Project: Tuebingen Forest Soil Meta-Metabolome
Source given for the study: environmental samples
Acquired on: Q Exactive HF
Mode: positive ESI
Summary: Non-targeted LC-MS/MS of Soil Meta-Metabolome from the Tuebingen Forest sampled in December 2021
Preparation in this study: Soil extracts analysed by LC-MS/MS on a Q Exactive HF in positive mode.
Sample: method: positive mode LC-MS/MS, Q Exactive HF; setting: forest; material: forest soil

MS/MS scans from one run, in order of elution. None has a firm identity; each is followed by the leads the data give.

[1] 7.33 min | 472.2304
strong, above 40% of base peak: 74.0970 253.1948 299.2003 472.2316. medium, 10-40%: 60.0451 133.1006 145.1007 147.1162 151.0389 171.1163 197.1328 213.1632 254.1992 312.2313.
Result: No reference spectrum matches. No formula scored well.

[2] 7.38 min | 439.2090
strong, above 40% of base peak: 74.0970 129.0699 [C10H9+] 173.0960 [C12H13O+] 382.3464. medium, 10-40%: 60.0450 81.0704 [C6H9+] 95.0859 [C7H11+] 123.1169 143.0855 [C11H11+] 169.1010 [C13H13+] 183.1169 [C14H15+] 187.1114 [C13H15O+] 195.1170 [C15H15+] 265.1949 [C20H25+].
Result: Tentative composition C24H32NaO6+. This ion alone may not settle the call.

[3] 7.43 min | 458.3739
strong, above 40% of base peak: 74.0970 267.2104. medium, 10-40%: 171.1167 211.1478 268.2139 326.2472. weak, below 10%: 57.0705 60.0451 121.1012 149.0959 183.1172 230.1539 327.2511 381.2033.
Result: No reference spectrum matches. No formula scored well. By mass alone: 171.1167 C13H15+, 149.0959 C10H13O+.

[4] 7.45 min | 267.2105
strong, above 40% of base peak: 95.0858 [C7H11+] 107.0859 [C8H11+] 133.1008 199.1475 [C15H19+ loss of C5H8] 227.1434 267.2101 [C20H27+ precursor]. medium, 10-40%: 69.0706 [C5H9+] 81.0706 [C6H9+] 157.1014 [C12H13+] 169.1011 [C13H13+ loss of C7H14] 187.1117 197.1322 [C15H17+ loss of C5H10] 209.1329 [C16H17+ loss of C4H10] 213.1273.
Result: Tentative composition C20H27+.

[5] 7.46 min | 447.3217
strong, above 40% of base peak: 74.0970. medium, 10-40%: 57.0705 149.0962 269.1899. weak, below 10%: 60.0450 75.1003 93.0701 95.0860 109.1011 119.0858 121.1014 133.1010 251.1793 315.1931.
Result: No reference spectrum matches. No formula scored well. By mass alone: 149.0962 C10H13O+, 109.1011 C8H13+.

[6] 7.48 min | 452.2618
strong, above 40% of base peak: 60.0451 [C2H6NO+] 74.0970 [C4H12N+] 81.0704 [C6H9+] 95.0858 [C7H11+] 452.2611 [C22H39NNaO7+ precursor]. medium, 10-40%: 67.0548 [C5H7+] 69.0705 [C5H9+] 93.0701 [C7H9+] 109.1015 [C8H13+] 121.1014 151.0388 [C8H7O3+] 254.1361 [C11H21NNaO4+] 392.2423 [C22H34NO5+ loss of H5NaO2] 410.2514 [C20H37NNaO6+ loss of C2H2O].
Result: Tentative composition C22H39NNaO7+. This ion alone may not settle the call.

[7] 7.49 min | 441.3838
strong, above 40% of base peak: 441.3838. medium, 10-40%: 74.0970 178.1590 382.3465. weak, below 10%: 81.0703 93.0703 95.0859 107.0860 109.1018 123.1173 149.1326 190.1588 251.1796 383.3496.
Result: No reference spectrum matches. No formula scored well. By mass alone: 149.1326 C11H17+, 107.0860 C8H11+, 95.0859 C7H11+, 93.0703 C7H9+, 81.0703 C6H9+.

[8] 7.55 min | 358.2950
strong, above 40% of base peak: 74.0970 [C4H12N+]. medium, 10-40%: 60.0451 [C2H6NO+] 107.0857 [C8H11+] 109.1014 [C8H13+] 133.1009 211.1489 253.1948 255.2100 [C19H27+] 299.1992 301.2152. weak, below 10%: 57.0705 [C4H9+] 95.0858 [C7H11+] 121.1011 131.0860.
Result: Tentative composition C20H40NO4+.

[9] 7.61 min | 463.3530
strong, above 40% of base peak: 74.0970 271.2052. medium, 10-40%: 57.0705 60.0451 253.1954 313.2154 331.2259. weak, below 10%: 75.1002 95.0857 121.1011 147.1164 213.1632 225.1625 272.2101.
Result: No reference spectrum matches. No formula scored well. By mass alone: 95.0857 C7H11+.

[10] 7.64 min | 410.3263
strong, above 40% of base peak: 74.0969 [C4H12N+]. medium, 10-40%: 57.0705 [C4H9+] 60.0451 [C2H6NO+]. weak, below 10%: 81.0704 [C6H9+] 95.0856 [C7H11+] 109.1013 [C8H13+] 121.1012 149.0593 [C9H9O2+] 161.0591 [C10H9O2+] 175.0751 [C11H11O2+] 201.0916 [C13H13O2+] 219.2416 336.3246 353.3506.
Result: Tentative composition C24H44NO4+.
Ranked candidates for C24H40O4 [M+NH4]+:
  C=C1CCCC2C1(C)CCC(C)C2(C)CCC1(C)CCC(C(C)C(=O)O)OO1: 0.20
  Muqubilin, CC(=CCCC1(C)CCC(C(C)C(=O)O)OO1)CCC1=C(C)CCCC1(C)C: 0.04
  other: 0.76

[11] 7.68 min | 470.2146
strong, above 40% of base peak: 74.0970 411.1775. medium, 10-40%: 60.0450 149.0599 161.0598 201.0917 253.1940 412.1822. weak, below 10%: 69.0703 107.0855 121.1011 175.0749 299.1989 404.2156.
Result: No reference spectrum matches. No formula scored well. By mass alone: 107.0855 C8H11+, 69.0703 C5H9+.

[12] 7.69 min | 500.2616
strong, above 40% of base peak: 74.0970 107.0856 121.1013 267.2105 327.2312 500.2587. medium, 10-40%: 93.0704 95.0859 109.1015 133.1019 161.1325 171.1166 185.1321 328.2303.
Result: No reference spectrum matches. No formula scored well. By mass alone: 171.1166 C13H15+, 161.1325 C12H17+, 109.1015 C8H13+, 107.0856 C8H11+, 95.0859 C7H11+.

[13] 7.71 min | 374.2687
strong, above 40% of base peak: 74.0970 [C4H12N+] 301.1793 [C19H25O3+ loss of C4H11N]. medium, 10-40%: 57.0705 [C4H9+] 60.0451 [C2H6NO+] 93.0700 [C7H9+] 95.0862 [C7H11+] 107.0859 [C8H11+] 109.1014 [C8H13+] 121.1013 149.0963 [C10H13O+] 211.1479 [C16H19+] 253.1952 [C19H25+] 269.1535 269.1894 [C19H25O+].
Result: Tentative composition C23H36NO3+.

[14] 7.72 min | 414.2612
strong, above 40% of base peak: 74.0970 [C4H12N+] 414.2612 [C23H37NNaO4+ precursor]. medium, 10-40%: 386.2297 [C21H33NNaO4+ loss of C2H4]. weak, below 10%: 60.0449 [C2H6NO+] 81.0701 [C6H9+] 95.0856 [C7H11+] 105.0698 [C8H9+] 133.1006 145.1008 202.1588 [C14H20N+] 216.1742 [C15H22N+] 300.2684 [C21H34N+] 304.1535 387.2320.
Result: Tentative composition C23H37NNaO4+. This ion alone may not settle the call.

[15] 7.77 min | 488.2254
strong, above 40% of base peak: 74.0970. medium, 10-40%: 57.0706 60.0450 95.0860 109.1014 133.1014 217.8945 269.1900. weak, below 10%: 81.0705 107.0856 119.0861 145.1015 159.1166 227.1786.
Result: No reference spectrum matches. No formula scored well. By mass alone: 109.1014 C8H13+, 107.0856 C8H11+, 95.0860 C7H11+.

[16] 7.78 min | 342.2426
strong, above 40% of base peak: 74.0970 [C4H12N+] 95.0860 [C7H11+] 157.1012 [C12H13+] 171.1169 [C13H15+]. medium, 10-40%: 60.0451 [C2H6NO+] 81.0703 [C6H9+] 109.1015 [C8H13+] 183.1172 [C14H15+] 197.1322 [C15H17+] 218.2597 239.1795 [C18H23+] 265.1955 [C20H25+ loss of C2H7NO2] 283.2038 285.2215 [C20H29O+ loss of C2H3NO].
Result: C22H32NO2+; most likely C22H31NO2 as [M+H]+. No structure assigned.

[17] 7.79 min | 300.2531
strong, above 40% of base peak: 60.0450 [C2H6NO+] 121.1013 137.0961 [C9H13O+] 257.1898. medium, 10-40%: 81.0703 [C6H9+] 95.0859 [C7H11+] 109.1015 [C8H13+] 123.1171 133.1012 139.1118 [C9H15O+] 147.1168 149.0962 [C10H13O+] 163.1116 [C11H15O+] 239.1790.
Result: Tentative composition C17H34NO3+.

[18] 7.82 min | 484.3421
strong, above 40% of base peak: 74.0969 [C4H12N+]. medium, 10-40%: 57.0706 [C4H9+] 60.0450 [C2H6NO+] 69.0704 [C5H9+] 81.0706 [C6H9+] 93.0701 [C7H9+] 95.0860 [C7H11+] 97.0650 [C6H9O+] 107.0857 [C8H11+] 109.1014 [C8H13+] 121.1014 135.1168 145.0656 [C10H9O+] 227.1431 [C16H19O+].
Result: Tentative composition C30H46NO4+.

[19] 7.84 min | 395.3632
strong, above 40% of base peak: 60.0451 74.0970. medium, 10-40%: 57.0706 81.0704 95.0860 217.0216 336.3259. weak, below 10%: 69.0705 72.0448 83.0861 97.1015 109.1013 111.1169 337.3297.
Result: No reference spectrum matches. No formula scored well. By mass alone: 111.1169 C8H15+, 109.1013 C8H13+, 97.1015 C7H13+, 95.0860 C7H11+, 72.0448 C3H6NO+.

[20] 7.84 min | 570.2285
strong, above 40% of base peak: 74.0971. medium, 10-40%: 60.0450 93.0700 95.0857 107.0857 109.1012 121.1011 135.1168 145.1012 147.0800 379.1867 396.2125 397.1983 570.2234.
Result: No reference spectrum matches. No formula scored well. By mass alone: 109.1012 C8H13+, 107.0857 C8H11+, 95.0857 C7H11+, 93.0700 C7H9+.

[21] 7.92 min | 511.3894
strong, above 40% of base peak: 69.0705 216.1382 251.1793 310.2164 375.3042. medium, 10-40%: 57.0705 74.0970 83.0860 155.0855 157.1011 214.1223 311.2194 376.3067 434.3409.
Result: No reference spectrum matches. No formula scored well. By mass alone: 157.1011 C12H13+, 155.0855 C12H11+, 83.0860 C6H11+.

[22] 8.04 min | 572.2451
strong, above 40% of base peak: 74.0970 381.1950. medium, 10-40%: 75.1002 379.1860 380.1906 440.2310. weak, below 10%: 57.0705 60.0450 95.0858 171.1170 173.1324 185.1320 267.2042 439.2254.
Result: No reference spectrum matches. No formula scored well. By mass alone: 171.1170 C13H15+, 95.0858 C7H11+.

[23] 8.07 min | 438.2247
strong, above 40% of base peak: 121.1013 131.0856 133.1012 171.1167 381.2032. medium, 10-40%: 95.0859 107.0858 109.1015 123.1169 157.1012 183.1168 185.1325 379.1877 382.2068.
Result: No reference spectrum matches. Tentative formulas, best first: C19H37NO8P+ (92% of fragment height). By mass alone: 171.1167 C13H15+, 157.1012 C12H13+, 109.1015 C8H13+, 107.0858 C8H11+, 95.0859 C7H11+.

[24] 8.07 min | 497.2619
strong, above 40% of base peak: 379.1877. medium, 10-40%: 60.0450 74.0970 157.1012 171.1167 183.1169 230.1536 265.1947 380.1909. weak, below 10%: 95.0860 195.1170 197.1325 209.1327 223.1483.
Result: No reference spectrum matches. Tentative formulas, best first: C26H38N2NaO6+ (80% of fragment height). By mass alone: 171.1167 C13H15+, 157.1012 C12H13+, 95.0860 C7H11+.

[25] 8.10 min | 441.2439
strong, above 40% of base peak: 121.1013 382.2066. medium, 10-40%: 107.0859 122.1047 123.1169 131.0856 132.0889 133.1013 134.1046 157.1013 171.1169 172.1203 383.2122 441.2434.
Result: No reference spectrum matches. Tentative formulas, best first: C18H37N2O10+ (79% of fragment height). By mass alone: 171.1169 C13H15+, 157.1013 C12H13+, 107.0859 C8H11+.

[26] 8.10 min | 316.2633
strong, above 40% of base peak: 60.0450 [C2H6NO+] 149.1324 [C11H17+] 257.2259 [C19H29+ loss of C2H5NO]. medium, 10-40%: 69.0705 [C5H9+] 81.0703 [C6H9+] 95.0858 [C7H11+] 109.1013 [C8H13+] 111.1168 [C8H15+] 123.1169 133.1012 147.1167 149.0961 [C10H13O+] 258.2298 316.2599 [C21H34NO+ precursor].
Result: C21H34NO+; most likely C21H33NO as [M+H]+. No structure assigned.

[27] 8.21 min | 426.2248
strong, above 40% of base peak: 253.1947 [C19H25+]. medium, 10-40%: 74.0970 [C4H12N+] 107.0857 [C8H11+] 121.1013 171.1166 [C13H15+] 197.1322 [C15H17+] 238.1719 [C18H22+•] 254.1945 426.2185. weak, below 10%: 81.0704 [C6H9+] 95.0861 [C7H11+] 133.1012 157.1010 [C12H13+] 211.1483 [C16H19+].
Result: Tentative composition C23H33NNaO5+. This ion alone may not settle the call.

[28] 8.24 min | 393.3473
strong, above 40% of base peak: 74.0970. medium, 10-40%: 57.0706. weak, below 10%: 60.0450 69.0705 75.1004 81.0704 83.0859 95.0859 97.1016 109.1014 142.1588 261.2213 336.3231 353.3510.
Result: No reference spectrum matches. No formula scored well. By mass alone: 109.1014 C8H13+, 95.0859 C7H11+, 83.0859 C6H11+.

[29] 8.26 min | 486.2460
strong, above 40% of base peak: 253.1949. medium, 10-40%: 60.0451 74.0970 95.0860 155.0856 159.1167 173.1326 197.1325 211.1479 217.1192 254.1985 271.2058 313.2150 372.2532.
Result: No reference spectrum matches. No formula scored well. By mass alone: 155.0856 C12H11+, 95.0860 C7H11+.
